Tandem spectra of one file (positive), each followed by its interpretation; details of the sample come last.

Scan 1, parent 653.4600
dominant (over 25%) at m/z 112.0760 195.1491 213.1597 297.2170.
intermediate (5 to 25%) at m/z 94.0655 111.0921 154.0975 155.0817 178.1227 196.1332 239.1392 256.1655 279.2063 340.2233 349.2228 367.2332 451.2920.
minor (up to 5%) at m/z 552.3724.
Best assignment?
Fragments with one fitting formula: 111.0921 C6H11N2+, 94.0655 C6H8N+. RT = 5.5 min

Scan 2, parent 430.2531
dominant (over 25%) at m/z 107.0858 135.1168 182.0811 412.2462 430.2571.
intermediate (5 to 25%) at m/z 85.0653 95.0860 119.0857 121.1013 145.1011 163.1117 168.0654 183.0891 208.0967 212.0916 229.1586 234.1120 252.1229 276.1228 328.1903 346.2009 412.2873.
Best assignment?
Fragments with one fitting formula: 145.1011 C11H13+, 135.1168 C10H15+, 121.1013 C9H13+, 119.0857 C9H11+, 107.0858 C8H11+, 95.0860 C7H11+, 85.0653 C5H9O+. Ranked ion formulas (unconfirmed): C20H36N3O7+, score 0.19. RT = 5.5 min

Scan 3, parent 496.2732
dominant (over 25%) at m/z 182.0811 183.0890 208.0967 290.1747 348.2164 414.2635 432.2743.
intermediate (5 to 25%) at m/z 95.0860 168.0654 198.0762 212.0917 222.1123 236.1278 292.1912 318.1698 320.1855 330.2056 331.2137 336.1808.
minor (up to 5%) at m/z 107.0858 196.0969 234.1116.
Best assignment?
Ranked ion formulas (unconfirmed): C26H42NO6S+, score 0.60. If C26H42NO6S+: peaks explained: 432.2743 C25H38NO5+, 414.2635 C25H36NO4+, 348.2164 C20H30NO4+, 336.1808 C18H26NO5+, 331.2137 C17H31O6+, 330.2056 C20H28NO3+, 320.1855 C18H26NO4+, 318.1698 C18H24NO4+, 292.1912 C17H26NO3+, 290.1747 C17H24NO3+, 236.1278 C13H18NO3+, 234.1116 C13H16NO3+, 222.1123 C12H16NO3+, 212.0917 C10H14NO4+, 208.0967 C11H14NO3+, 198.0762 C9H12NO4+, 196.0969 C10H14NO3+, 182.0811 C9H12NO3+, 168.0654 C8H10NO3+, 107.0858 C8H11+, 95.0860 C7H11+. RT = 5.6 min

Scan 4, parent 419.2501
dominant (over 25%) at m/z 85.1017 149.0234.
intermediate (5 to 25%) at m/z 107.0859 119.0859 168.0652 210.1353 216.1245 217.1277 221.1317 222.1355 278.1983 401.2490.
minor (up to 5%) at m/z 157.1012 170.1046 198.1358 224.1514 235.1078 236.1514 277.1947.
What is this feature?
Fragments with one fitting formula: 119.0859 C9H11+, 107.0859 C8H11+, 85.1017 C6H13+. RT = 5.8 min

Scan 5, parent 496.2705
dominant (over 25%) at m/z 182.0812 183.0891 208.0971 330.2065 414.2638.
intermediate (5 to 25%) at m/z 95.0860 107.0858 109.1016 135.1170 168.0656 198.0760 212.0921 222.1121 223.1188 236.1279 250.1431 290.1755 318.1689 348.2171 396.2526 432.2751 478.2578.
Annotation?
Ranked ion formulas (unconfirmed): C29H38NO6+, score 0.77. The first would be C29H37NO6 as [M+H]+. If C29H38NO6+: fragment formulas: 478.2578 C29H36NO5+, 414.2638 C25H36NO4+, 396.2526 C25H34NO3+, 348.2171 C20H30NO4+, 330.2065 C20H28NO3+, 318.1689 C18H24NO4+, 290.1755 C17H24NO3+, 250.1431 C14H20NO3+, 236.1279 C13H18NO3+, 223.1188 C9H19O6+, 222.1121 C12H16NO3+, 212.0921 C10H14NO4+, 208.0971 C11H14NO3+, 198.0760 C9H12NO4+, 182.0812 C9H12NO3+, 168.0656 C8H10NO3+, 135.1170 C10H15+, 109.1016 C8H13+, 107.0858 C8H11+, 95.0860 C7H11+. RT = 5.8 min

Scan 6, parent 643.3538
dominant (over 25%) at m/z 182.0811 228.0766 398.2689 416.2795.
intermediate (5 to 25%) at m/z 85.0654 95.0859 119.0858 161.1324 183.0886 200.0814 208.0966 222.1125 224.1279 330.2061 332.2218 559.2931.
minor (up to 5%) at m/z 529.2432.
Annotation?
Fragments with one fitting formula: 161.1324 C12H17+, 119.0858 C9H11+, 95.0859 C7H11+, 85.0654 C5H9O+. RT = 5.8 min

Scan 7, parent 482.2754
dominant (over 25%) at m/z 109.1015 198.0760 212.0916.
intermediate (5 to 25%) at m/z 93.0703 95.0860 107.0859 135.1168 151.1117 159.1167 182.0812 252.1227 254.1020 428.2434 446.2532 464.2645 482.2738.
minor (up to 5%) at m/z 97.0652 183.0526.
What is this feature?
Ion formula probably C25H40NO8+. Estimated probability 0.82. RT = 5.5 min.
Assigned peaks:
  m/z 482.2738 precursor
  m/z 464.2645 C25H38NO7+ (loss of H2O)
  m/z 446.2532 C25H36NO6+ (loss of 2 H2O)
  m/z 428.2434 C25H34NO5+ (loss of 3 H2O)
  m/z 254.1020 C12H16NO5+
  m/z 252.1227 C13H18NO4+
  m/z 212.0916 C10H14NO4+
  m/z 198.0760 C9H12NO4+
  m/z 182.0812 C9H12NO3+
  m/z 159.1167 C12H15+
  m/z 151.1117 C10H15O+
  m/z 135.1168 C10H15+
  m/z 109.1015 C8H13+
  m/z 107.0859 C8H11+
  m/z 97.0652 C6H9O+
  m/z 95.0860 C7H11+
  m/z 93.0703 C7H9+

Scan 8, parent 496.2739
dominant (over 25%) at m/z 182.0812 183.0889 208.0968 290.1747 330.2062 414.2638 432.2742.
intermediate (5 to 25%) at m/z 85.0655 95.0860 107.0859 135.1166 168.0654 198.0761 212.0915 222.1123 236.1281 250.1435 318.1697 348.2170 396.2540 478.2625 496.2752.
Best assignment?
Ranked ion formulas (unconfirmed): C26H42NO6S+, score 0.55; C22H42NO11+, score 0.45. If C26H42NO6S+: main product ions: 478.2625 C26H40NO5S+, 432.2742 C25H38NO5+, 414.2638 C25H36NO4+, 396.2540 C25H34NO3+, 348.2170 C20H30NO4+, 330.2062 C20H28NO3+, 318.1697 C18H24NO4+, 290.1747 C17H24NO3+, 250.1435 C14H20NO3+, 236.1281 C13H18NO3+, 222.1123 C12H16NO3+, 212.0915 C10H14NO4+, 208.0968 C11H14NO3+, 198.0761 C9H12NO4+, 182.0812 C9H12NO3+, 168.0654 C8H10NO3+, 135.1166 C10H15+, 107.0859 C8H11+, 95.0860 C7H11+, 85.0655 C5H9O+. RT = 5.7 min

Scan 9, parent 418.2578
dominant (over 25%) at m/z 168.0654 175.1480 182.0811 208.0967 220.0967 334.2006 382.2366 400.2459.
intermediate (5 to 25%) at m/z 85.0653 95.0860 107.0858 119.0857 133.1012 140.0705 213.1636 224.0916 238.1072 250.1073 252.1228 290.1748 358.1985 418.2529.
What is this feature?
Ion formula probably C24H36NO5+. Another ion of the same compound would help confirm this. Estimated probability 0.84. RT = 5.7 min.
Assigned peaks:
  m/z 382.2366 C24H32NO3+ (loss of 2 H2O)
  m/z 334.2006 C19H28NO4+ (loss of C5H8O)
  m/z 290.1748 C17H24NO3+
  m/z 252.1228 C13H18NO4+
  m/z 250.1073 C13H16NO4+
  m/z 238.1072 C12H16NO4+
  m/z 224.0916 C11H14NO4+
  m/z 220.0967 C12H14NO3+
  m/z 213.1636 C16H21+
  m/z 208.0967 C11H14NO3+
  m/z 182.0811 C9H12NO3+
  m/z 175.1480 C13H19+
  m/z 168.0654 C8H10NO3+
  m/z 140.0705 C7H10NO2+
  m/z 133.1012 C10H13+
  m/z 119.0857 C9H11+
  m/z 107.0858 C8H11+
  m/z 95.0860 C7H11+
  m/z 85.0653 C5H9O+

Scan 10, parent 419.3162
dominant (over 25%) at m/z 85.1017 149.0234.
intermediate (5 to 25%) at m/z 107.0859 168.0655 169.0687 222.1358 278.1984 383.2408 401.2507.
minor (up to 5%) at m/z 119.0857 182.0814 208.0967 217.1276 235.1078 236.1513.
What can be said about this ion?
Likely formula C26H42O4 ([M+H]+, ion C26H43O4+). Class: Benzene and substituted derivatives. Estimated probability 0.84. RT = 5.8 min.
Assigned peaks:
  m/z 149.0234 C8H5O3+
  m/z 119.0857 C9H11+
  m/z 107.0859 C8H11+
  m/z 85.1017 C6H13+

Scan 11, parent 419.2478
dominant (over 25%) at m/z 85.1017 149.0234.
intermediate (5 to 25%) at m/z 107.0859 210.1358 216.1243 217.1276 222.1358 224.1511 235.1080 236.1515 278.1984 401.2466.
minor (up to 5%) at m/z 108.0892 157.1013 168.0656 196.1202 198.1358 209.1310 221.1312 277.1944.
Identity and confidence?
Fragments with one fitting formula: 107.0859 C8H11+, 85.1017 C6H13+. RT = 5.8 min

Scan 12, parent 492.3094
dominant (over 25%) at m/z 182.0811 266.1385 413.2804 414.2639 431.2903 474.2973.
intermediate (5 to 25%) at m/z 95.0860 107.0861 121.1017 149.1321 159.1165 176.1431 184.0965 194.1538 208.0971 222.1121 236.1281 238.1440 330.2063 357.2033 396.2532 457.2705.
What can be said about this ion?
Losses from the precursor: H2O to 474.2973, H2O + NH3 to 457.2705, C6H6 to 414.2639. Ranked ion formulas (unconfirmed): C24H47NO7P+, score 0.83; C26H42N3O6+, score 0.10. The first would be C24H46NO7P as [M+H]+. If C24H47NO7P+: fragment formulas: 474.2973 C24H45NO6P+, 457.2705 C24H42O6P+, 431.2903 C23H44O5P+, 414.2639 C18H41NO7P+, 413.2804 C23H42O4P+, 396.2532 C18H39NO6P+, 357.2033 C15H34O7P+, 330.2063 C13H33NO6P+, 266.1385 C14H20NO4+, 238.1440 C13H20NO3+, 236.1281 C13H18NO3+, 222.1121 C12H16NO3+, 208.0971 C11H14NO3+, 194.1538 C12H20NO+, 184.0965 C9H14NO3+, 182.0811 C9H12NO3+, 176.1431 C12H18N+, 159.1165 C12H15+, 149.1321 C11H17+, 121.1017 C9H13+, 107.0861 C8H11+, 95.0860 C7H11+. RT = 5.6 min

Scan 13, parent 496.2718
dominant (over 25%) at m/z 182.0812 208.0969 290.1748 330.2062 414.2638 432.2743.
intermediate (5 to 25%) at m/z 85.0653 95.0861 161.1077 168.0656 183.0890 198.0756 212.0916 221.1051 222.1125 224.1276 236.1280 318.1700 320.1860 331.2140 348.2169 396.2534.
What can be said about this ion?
Fragments with one fitting formula: 161.1077 C10H13N2+, 95.0861 C7H11+, 85.0653 C5H9O+. Ranked ion formulas (unconfirmed): C26H42NO6S+, score 0.36; C29H38NO6+, score 0.13. RT = 5.7 min

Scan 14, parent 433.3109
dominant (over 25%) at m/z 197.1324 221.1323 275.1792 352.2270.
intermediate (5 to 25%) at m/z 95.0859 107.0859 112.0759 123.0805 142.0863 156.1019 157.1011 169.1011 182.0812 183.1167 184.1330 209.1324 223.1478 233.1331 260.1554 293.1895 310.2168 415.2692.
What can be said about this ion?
Fragments with one fitting formula: 169.1011 C13H13+, 157.1011 C12H13+, 107.0859 C8H11+, 95.0859 C7H11+. RT = 5.6 min

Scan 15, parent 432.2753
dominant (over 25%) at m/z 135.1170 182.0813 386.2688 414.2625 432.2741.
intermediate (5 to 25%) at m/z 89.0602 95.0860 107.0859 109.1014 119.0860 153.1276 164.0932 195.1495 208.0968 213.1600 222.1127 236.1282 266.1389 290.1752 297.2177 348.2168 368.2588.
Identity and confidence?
[M+H]+ of C25H37NO5; a weak lead is Piericidin C1, COc1nc(CC=C(C)CC=CC(C)=CC(C)C(O)C2(C)OC2C)c(C)c(O)c1OC or something close to it. Estimated probability 0.51. RT = 5.8 min.
Ranked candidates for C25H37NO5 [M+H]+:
  Piericidin C1, COc1nc(CC=C(C)CC=CC(C)=CC(C)C(O)C2(C)OC2C)c(C)c(O)c1OC 0.22
  CC=C(C)C(O)C(C)C=C(C)C1OC1CC(C)=CCc1nc(OC)c(OC)c(O)c1C (in silico) 0.08
  not listed 0.70
Assigned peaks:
  m/z 432.2741 precursor
  m/z 414.2625 C25H36NO4+ (loss of H2O)
  m/z 386.2688 C24H36NO3+ (loss of CH2O2)
  m/z 368.2588 C24H34NO2+ (loss of CH2O2 + H2O)
  m/z 348.2168 C20H30NO4+ (loss of C5H8O)
  m/z 290.1752 C17H24NO3+
  m/z 266.1389 C14H20NO4+
  m/z 236.1282 C13H18NO3+
  m/z 222.1127 C12H16NO3+
  m/z 208.0968 C11H14NO3+
  m/z 182.0813 C9H12NO3+
  m/z 153.1276 C10H17O+
  m/z 135.1170 C10H15+
  m/z 119.0860 C9H11+
  m/z 109.1014 C8H13+
  m/z 107.0859 C8H11+
  m/z 95.0860 C7H11+

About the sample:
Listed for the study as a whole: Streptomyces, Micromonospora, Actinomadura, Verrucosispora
Instrument: Q Exactive
Preparation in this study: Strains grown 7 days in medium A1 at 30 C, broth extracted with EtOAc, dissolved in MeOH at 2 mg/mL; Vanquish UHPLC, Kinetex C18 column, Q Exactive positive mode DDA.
Run details: medium: medium A1; material: bacterial culture crude extract; strain: PTE-034; method: Q Exactive, C18, positive mode; time: 7 days; extract: ethyl acetate
Data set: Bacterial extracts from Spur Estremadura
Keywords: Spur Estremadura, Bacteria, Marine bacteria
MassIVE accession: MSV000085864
